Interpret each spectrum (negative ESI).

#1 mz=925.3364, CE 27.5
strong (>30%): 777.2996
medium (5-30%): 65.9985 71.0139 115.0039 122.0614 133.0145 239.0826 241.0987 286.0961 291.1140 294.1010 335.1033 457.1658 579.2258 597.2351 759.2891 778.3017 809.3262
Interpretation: Low-mass fragments fit 122.0614 C7H8NO-, 115.0039 C4H3O4-, 71.0139 C3H3O2-. No confident formula. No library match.

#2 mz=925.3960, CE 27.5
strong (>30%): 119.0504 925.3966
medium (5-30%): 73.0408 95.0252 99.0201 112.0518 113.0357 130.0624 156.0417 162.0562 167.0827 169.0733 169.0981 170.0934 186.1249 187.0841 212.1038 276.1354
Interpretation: Low-mass fragments fit 169.0733 C6H9N4O2-, 113.0357 C4H5N2O2-, 112.0518 C4H6N3O-, 99.0201 C3H3N2O2-, 95.0252 C4H3N2O-. No confident formula. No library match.

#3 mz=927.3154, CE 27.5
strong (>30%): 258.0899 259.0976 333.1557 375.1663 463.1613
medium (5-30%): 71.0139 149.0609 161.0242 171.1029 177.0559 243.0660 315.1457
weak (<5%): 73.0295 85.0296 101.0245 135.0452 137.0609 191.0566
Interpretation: Low-mass fragments fit 171.1029 C9H15O3-, 71.0139 C3H3O2-. No confident formula. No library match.

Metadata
Source given for the study: Leonurus japonicus
Mass spectrometer: Q Exactive
Study: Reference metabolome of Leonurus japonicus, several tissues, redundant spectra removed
